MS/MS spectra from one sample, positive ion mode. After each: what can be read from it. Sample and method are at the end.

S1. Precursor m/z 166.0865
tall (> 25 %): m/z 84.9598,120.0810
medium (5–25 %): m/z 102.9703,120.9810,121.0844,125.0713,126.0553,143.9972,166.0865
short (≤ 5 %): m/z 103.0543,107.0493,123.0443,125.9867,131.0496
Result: [M+H]+ of C9H11NO2, probably Phenylalanine, NC(Cc1ccccc1)C(=O)O. Confidence 0.82. Observed at 39 s.
Assigned peaks: 120.0810: C8H10N+ phenylalanine immonium | 126.0553: C6H8NO2+ loss of C3H4 | 166.0865: C9H12NO2+ (precursor)
Candidates for C9H11NO2 [M+H]+, with the chance of each: Phenylalanine, NC(Cc1ccccc1)C(=O)O (0.82) | other (0.18)

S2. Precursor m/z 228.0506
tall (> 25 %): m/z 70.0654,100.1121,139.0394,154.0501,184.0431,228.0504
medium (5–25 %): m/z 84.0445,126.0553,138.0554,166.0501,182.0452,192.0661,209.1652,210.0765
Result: Ion formula C9H10NO6+; adduct and structure open. Observed at 36 s.

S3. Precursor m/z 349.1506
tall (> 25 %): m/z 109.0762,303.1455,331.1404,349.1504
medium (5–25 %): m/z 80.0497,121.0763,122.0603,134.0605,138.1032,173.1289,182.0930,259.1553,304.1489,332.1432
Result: Ion formula probably C16H21N4O5+. Confidence 0.54. Observed at 31 s.
Assigned peaks: 80.0497: C5H6N+ | 109.0762: C6H9N2+ | 121.0763: C7H9N2+ | 122.0603: C7H8NO+ | 134.0605: C8H8NO+ | 138.1032: C7H12N3+ | 173.1289: C8H17N2O2+ | 182.0930: C8H12N3O2+ | 259.1553: C14H19N4O+ loss of C2H2O4 | 303.1455: C15H19N4O3+ loss of CH2O2 | 331.1404: C16H19N4O4+ loss of H2O | 349.1504: C16H21N4O5+ (precursor)

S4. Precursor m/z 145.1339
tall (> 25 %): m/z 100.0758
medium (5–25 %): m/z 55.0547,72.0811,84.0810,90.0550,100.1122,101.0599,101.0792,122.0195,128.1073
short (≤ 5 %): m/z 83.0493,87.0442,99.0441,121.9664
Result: C7H17N2O+; most likely C7H16N2O as [M+H]+. No structure assigned. Confidence 0.82. Observed at 31 s.
Assigned peaks: 55.0547: C4H7+ loss of C3H10N2O | 72.0811: C4H10N+ loss of C3H7NO | 84.0810: C5H10N+ loss of C2H7NO | 100.0758: C5H10NO+ loss of C2H7N | 100.1122: C6H14N+ loss of CH3NO | 128.1073: C7H14NO+ loss of NH3

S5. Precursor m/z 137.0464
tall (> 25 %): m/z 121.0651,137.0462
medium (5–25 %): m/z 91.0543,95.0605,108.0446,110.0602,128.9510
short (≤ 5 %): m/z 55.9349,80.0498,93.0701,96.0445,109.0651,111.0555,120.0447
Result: C5H5N4O+; most likely C5H4N4O as [M+H]+. No structure assigned. Observed at 24 s.

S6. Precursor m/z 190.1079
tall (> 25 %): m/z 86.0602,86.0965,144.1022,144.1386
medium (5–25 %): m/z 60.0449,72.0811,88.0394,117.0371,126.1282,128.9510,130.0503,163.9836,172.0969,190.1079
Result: Ion formula C8H16NO4+; adduct and structure open. This scan alone may not settle the call. Confidence 0.98. Observed at 25 s.
Assigned peaks: 60.0449: C2H6NO+ | 72.0811: C4H10N+ | 86.0602: C4H8NO+ | 86.0965: C5H12N+ | 88.0394: C3H6NO2+ | 130.0503: C5H8NO3+ loss of C3H8O | 144.1022: C7H14NO2+ loss of CH2O2 | 172.0969: C8H14NO3+ loss of H2O | 190.1079: C8H16NO4+ (precursor)

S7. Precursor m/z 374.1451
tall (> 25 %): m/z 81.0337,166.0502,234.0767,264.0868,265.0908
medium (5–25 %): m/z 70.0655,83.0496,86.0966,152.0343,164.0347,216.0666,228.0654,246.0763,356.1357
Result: Ion formula probably C16H24NO9+. This scan alone may not settle the call. Confidence 0.85. Observed at 41 s.
Assigned peaks: 81.0337: C5H5O+ | 83.0496: C5H7O+ | 152.0343: C7H6NO3+ | 164.0347: C8H6NO3+ | 166.0502: C8H8NO3+ | 228.0654: C13H10NO3+ | 246.0763: C13H12NO4+ | 264.0868: C13H14NO5+ | 356.1357: C16H22NO8+ loss of H2O

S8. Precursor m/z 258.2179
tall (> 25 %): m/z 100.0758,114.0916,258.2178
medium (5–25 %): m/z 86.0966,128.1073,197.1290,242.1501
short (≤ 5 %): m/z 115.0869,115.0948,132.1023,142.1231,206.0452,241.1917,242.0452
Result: C13H28N3O2+; most likely C13H27N3O2 as [M+H]+. No structure assigned. Confidence 0.80. Observed at 30 s.
Assigned peaks: 86.0966: C5H12N+ | 100.0758: C5H10NO+ | 114.0916: C6H12NO+ | 115.0869: C5H11N2O+ | 128.1073: C7H14NO+ | 132.1023: C6H14NO2+ | 142.1231: C8H16NO+ | 241.1917: C13H25N2O2+ loss of NH3 | 258.2178: C13H28N3O2+ (precursor)

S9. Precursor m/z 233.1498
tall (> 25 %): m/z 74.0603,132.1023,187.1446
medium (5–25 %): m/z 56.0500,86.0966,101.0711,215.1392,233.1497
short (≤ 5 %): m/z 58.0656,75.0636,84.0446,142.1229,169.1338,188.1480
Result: C10H21N2O4+; most likely C10H20N2O4 as [M+H]+. No structure assigned. Confidence 0.99. Observed at 32 s.
Assigned peaks: 56.0500: C3H6N+ | 58.0656: C3H8N+ | 74.0603: C3H8NO+ | 86.0966: C5H12N+ | 101.0711: C4H9N2O+ | 132.1023: C6H14NO2+ | 187.1446: C9H19N2O2+ loss of CH2O2 | 215.1392: C10H19N2O3+ loss of H2O | 233.1497: C10H21N2O4+ (precursor)
Candidates for C10H20N2O4 [M+H]+, with the chance of each: Threonylleucine, CC(C)CC(NC(=O)C(N)C(C)O)C(=O)O (0.30) | Thr-Ile, CCC(C)C(NC(=O)C(N)C(C)O)C(=O)O (0.10) | other (0.60)

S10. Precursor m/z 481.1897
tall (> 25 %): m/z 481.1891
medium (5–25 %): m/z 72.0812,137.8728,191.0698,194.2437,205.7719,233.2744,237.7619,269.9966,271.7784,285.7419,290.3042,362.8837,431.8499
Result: Ion formula probably C18H34NaO13+. This scan alone may not settle the call. Observed at 27 s.

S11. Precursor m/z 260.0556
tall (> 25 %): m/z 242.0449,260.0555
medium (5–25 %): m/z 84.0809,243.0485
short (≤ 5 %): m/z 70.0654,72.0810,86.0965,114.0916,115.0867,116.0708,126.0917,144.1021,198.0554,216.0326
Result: C13H10NO5+; most likely C13H9NO5 as [M+H]+. No structure assigned. Confidence 0.84. Observed at 27 s.
Assigned peaks: 198.0554: C12H8NO2+ loss of CH2O3 | 242.0449: C13H8NO4+ loss of H2O | 260.0555: C13H10NO5+ (precursor)

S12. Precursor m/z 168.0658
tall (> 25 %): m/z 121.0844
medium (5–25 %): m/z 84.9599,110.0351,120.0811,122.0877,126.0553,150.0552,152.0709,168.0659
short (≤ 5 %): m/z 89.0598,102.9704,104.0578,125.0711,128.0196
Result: Ion formula probably C8H10NO3+. This scan alone may not settle the call. Some main peaks are unassigned, so the spectrum may be mixed. Observed at 28 s.

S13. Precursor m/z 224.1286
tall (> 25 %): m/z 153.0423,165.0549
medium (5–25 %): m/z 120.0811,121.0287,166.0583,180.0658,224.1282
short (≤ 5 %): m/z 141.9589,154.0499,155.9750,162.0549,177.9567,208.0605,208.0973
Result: C12H18NO3+; most likely C12H18NO3 as [M]+. No structure assigned. Confidence 0.73. Observed at 37 s.
Assigned peaks: 120.0811: C8H10N+ | 121.0287: C7H5O2+ | 153.0423: C7H7NO3+• | 162.0549: C9H8NO2+ loss of C3H10O | 165.0549: C9H9O3+ loss of C3H9N | 180.0658: C9H10NO3+ loss of C3H8 | 208.0973: C11H14NO3+ loss of CH4 | 224.1282: C12H18NO3+ (precursor)
Candidates for C12H18NO3 [M]+, with the chance of each: 4-Hydroxybenzoylcholine, C[N+](C)(C)CCOC(=O)c1ccc(O)cc1 (0.29) | other (0.71)

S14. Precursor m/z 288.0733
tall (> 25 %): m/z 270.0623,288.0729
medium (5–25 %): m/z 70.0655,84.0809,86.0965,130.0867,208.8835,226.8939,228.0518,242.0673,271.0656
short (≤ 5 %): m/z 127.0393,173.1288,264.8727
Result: Ion formula probably C11H15N2O5S+. What was isolated is the M+1 isotope of that ion. Observed at 36 s.

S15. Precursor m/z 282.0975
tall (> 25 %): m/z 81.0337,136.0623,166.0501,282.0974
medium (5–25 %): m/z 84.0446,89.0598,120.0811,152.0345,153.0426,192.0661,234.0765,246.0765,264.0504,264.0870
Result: Ion formula C13H16NO6+; adduct and structure open. Confidence 0.99. Observed at 29 s.
Assigned peaks: 81.0337: C5H5O+ | 84.0446: C4H6NO+ | 89.0598: C4H9O2+ | 120.0811: C8H10N+ | 152.0345: C7H6NO3+ | 153.0426: C7H7NO3+• | 166.0501: C8H8NO3+ | 192.0661: C10H10NO3+ loss of C3H6O3 | 234.0765: C12H12NO4+ loss of CH4O2 | 246.0765: C13H12NO4+ loss of 2 H2O | 264.0870: C13H14NO5+ loss of H2O | 282.0974: C13H16NO6+ (precursor)

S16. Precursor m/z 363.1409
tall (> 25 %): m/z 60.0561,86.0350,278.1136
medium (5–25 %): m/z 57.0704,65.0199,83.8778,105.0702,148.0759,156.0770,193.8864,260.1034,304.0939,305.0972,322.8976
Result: By mass alone: 156.0770 C6H10N3O2+, 105.0702 C8H9+, 57.0704 C4H9+. Formula: undetermined. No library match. Observed at 40 s.

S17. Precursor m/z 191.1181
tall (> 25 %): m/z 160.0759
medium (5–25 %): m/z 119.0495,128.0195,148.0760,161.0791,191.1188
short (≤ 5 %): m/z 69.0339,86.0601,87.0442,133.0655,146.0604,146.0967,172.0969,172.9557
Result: [M+H]+ of C11H14N2O, probably N-Methylserotonin, CNCCc1c[nH]c2ccc(O)cc12. Class: Indoles and derivatives. Confidence 0.74. Observed at 30 s.
Assigned peaks: 119.0495: C8H7O+ loss of C3H8N2 | 148.0760: C9H10NO+ loss of C2H5N | 160.0759: C10H10NO+ loss of CH5N | 191.1188: C11H15N2O+ (precursor)
Candidates for C11H14N2O [M+H]+, with the chance of each: N-Methylserotonin, CNCCc1c[nH]c2ccc(O)cc12 (0.74) | other (0.26)

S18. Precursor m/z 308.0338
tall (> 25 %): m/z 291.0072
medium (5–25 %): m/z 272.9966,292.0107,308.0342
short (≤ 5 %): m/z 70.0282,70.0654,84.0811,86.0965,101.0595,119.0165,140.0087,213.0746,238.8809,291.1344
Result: Ion formula probably C12H10N3O5S+. Confidence 0.65. Observed at 42 s.
Assigned peaks: 291.0072: C12H7N2O5S+ loss of NH3 | 308.0342: C12H10N3O5S+ (precursor)

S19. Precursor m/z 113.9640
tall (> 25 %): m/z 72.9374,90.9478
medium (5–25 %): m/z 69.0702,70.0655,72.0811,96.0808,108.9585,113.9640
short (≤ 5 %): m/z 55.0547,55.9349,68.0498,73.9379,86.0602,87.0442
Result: Reads as iron adduct ion (FeC2H4NO+). Confidence 0.97. Observed at 46 s.

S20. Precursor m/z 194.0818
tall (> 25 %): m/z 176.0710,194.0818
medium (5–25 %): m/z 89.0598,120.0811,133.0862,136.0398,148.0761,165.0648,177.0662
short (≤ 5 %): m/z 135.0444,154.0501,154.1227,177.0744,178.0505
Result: Ion formula probably C10H12NO3+. Confidence 0.53. Observed at 31 s.
Assigned peaks: 89.0598: C4H9O2+ | 120.0811: C8H10N+ loss of C2H2O3 | 135.0444: C8H7O2+ loss of C2H5NO | 136.0398: C7H6NO2+ loss of C3H6O | 148.0761: C9H10NO+ loss of CH2O2 | 154.0501: C7H8NO3+ loss of C3H4 | 176.0710: C10H10NO2+ loss of H2O | 178.0505: C9H8NO3+ loss of CH4 | 194.0818: C10H12NO3+ (precursor)

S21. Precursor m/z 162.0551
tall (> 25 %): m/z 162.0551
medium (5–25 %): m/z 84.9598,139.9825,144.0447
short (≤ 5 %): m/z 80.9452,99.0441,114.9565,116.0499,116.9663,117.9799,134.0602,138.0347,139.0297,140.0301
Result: Ion formula probably C9H8NO2+. Observed at 46 s.

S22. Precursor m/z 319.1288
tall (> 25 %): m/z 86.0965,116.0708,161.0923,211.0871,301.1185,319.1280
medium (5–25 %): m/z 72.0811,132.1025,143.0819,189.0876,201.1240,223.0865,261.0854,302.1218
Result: Likely metal adduct ion. Confidence 0.55. Observed at 41 s.

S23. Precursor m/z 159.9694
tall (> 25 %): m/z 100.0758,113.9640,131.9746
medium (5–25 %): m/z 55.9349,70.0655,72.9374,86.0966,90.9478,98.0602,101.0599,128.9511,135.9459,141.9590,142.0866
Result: Reads as iron adduct ion (FeC3H6NO3+). This scan alone may not settle the call. Confidence 0.95. Observed at 25 s.

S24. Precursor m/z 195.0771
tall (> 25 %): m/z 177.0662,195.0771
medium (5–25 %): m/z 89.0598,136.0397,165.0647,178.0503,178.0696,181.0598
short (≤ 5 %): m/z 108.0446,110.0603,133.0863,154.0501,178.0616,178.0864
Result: C9H11N2O3+; most likely C9H10N2O3 as [M+H]+. No structure assigned. Confidence 0.84. Observed at 28 s.
Assigned peaks: 108.0446: C6H6NO+ loss of C3H5NO2 | 136.0397: C7H6NO2+ loss of C2H5NO | 154.0501: C7H8NO3+ loss of C2H3N | 177.0662: C9H9N2O2+ loss of H2O | 178.0503: C9H8NO3+ loss of NH3 | 195.0771: C9H11N2O3+ (precursor)
Candidates for C9H10N2O3 [M+H]+, with the chance of each: 5-acetamido-2-aminobenzoic acid, CC(=O)Nc1ccc(N)c(C(=O)O)c1 (0.14) | other (0.86)

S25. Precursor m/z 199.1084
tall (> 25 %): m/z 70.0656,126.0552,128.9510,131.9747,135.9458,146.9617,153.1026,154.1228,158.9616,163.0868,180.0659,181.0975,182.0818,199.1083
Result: Ion formula probably C9H15N2O3+. Confidence 0.79. Observed at 26 s.
Assigned peaks: 70.0656: C4H8N+ | 126.0552: C6H8NO2+ loss of C3H7NO | 153.1026: C8H13N2O+ loss of CH2O2 | 163.0868: C9H11N2O+ loss of 2 H2O | 181.0975: C9H13N2O2+ loss of H2O | 182.0818: C9H12NO3+ loss of NH3 | 199.1083: C9H15N2O3+ (precursor)

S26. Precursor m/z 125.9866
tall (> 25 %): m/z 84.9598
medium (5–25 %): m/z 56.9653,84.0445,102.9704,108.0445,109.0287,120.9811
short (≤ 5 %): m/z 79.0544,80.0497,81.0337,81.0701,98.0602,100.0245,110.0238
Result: Reads as calcium adduct ion (CaC3H4NO2+). Confidence 0.65. Observed at 25 s.

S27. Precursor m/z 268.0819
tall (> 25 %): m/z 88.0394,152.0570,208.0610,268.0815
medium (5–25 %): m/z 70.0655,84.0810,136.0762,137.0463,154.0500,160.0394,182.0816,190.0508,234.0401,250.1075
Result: Ion formula probably C12H14NO6+. Confidence 0.57. Observed at 25 s.
Assigned peaks: 70.0655: C4H8N+ | 84.0810: C5H10N+ | 88.0394: C3H6NO2+ | 136.0762: C8H10NO+ | 154.0500: C7H8NO3+ | 160.0394: C9H6NO2+ | 182.0816: C9H12NO3+ loss of C3H2O3 | 190.0508: C10H8NO3+ loss of C2H6O3 | 208.0610: C10H10NO4+ loss of C2H4O2 | 234.0401: C11H8NO5+ loss of CH6O | 268.0815: C12H14NO6+ (precursor)
Candidates for C12H13NO6 [M+H]+, with the chance of each: O=C(O)CCc1cc(O)c2n(c1=O)C(C(=O)O)CC2 (0.14) | Methyl(2-acetoxy-2-(2-carboxy-4-amino-phenyl))acetate, COC(=O)C(OC(C)=O)c1ccc(N)cc1C(=O)O (0.06) | other (0.80)

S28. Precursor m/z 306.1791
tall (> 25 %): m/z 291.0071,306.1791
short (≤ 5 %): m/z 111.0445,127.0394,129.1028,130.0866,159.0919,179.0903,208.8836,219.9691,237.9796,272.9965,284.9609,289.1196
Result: Ion formula C14H25N3NaO3+; adduct and structure open. This ion alone may not settle the call. Observed at 45 s.

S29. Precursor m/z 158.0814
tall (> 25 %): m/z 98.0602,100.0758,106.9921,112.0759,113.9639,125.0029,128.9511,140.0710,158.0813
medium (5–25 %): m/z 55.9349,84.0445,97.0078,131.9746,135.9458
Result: C7H12NO3+; most likely C7H11NO3 as [M+H]+. No structure assigned. Confidence 0.80. Observed at 33 s.
Assigned peaks: 84.0445: C4H6NO+ loss of C3H6O2 | 98.0602: C5H8NO+ loss of C2H4O2 | 100.0758: C5H10NO+ loss of C2H2O2 | 112.0759: C6H10NO+ loss of CH2O2 | 140.0710: C7H10NO2+ loss of H2O | 158.0813: C7H12NO3+ (precursor)
Candidates for C7H11NO3 [M+H]+, with the chance of each: N-acetylproline, CC(=O)N1CCCC1C(=O)O (0.14) | other (0.86)

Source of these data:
Species: Homo sapiens
Mass spectrometer: Q Exactive
Preparation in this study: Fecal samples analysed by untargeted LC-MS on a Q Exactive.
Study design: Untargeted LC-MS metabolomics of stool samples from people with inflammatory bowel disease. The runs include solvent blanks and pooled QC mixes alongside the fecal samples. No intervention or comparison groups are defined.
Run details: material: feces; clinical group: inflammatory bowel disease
Study: IBD Stool Samples Metabolomics
